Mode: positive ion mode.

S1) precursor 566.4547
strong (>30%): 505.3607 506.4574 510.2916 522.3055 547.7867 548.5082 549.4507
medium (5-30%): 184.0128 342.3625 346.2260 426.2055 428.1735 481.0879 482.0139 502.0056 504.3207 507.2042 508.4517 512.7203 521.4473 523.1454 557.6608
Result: Composition C30H65NO6P+; not identified further. A better scan would help confirm this. Elutes at 2350 s.

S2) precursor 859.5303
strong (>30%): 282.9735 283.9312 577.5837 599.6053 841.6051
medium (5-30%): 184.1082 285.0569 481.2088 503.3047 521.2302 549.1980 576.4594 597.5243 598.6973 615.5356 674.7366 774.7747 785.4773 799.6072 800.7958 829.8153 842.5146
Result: Tentative composition C45H80O13P+. A better scan would help confirm this. Elutes at 2354 s.

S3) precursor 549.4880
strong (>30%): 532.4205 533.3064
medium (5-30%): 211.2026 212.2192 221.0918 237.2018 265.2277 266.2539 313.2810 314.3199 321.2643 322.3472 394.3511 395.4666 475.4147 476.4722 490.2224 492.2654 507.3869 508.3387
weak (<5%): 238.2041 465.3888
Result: Tentative composition C35H65O4+. A better scan would help confirm this. Much of the strong signal is not assigned to this ion. Elutes at 2358 s.

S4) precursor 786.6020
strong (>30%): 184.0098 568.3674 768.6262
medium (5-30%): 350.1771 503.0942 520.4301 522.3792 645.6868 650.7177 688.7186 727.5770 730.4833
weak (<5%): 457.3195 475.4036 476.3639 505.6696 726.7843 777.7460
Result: Tentative composition C44H85NO8P+. Elutes at 2359 s.

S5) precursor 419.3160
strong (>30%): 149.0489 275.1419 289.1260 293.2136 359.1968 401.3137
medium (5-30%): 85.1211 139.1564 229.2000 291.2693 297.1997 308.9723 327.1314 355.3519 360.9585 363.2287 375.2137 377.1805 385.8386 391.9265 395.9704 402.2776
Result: Tentative composition C26H43O4+. A better scan would help confirm this. Elutes at 2366 s.

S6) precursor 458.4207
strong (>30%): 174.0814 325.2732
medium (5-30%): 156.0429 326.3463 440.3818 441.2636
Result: Composition C27H56NO4+; not identified further. A better scan would help confirm this. Elutes at 2368 s.

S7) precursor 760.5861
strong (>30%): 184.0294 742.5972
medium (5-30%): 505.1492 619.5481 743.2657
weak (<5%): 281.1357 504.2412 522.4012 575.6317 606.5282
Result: Composition C42H83NO8P+; not identified further. A better scan would help confirm this. Elutes at 2376 s.

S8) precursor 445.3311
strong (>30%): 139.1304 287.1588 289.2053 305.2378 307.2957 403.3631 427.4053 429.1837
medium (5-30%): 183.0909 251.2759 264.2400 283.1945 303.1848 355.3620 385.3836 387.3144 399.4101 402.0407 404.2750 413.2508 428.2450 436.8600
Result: Tentative composition C28H45O4+. A better scan would help confirm this. Much of the strong signal is not assigned to this ion. Elutes at 2379 s.

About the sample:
Sample origin: Homo sapiens
Instrument: LTQ Orbitrap Velos
Method: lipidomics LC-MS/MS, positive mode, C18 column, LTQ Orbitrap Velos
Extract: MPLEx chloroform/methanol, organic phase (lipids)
Material: cultured lung cells, lipid extract
Time: 7 h
Strain: Calu-3
Treatment: pandemic H1N1 influenza virus (Cal04)
Title: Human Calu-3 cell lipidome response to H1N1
Keywords: omics, lipidomics, H7N9
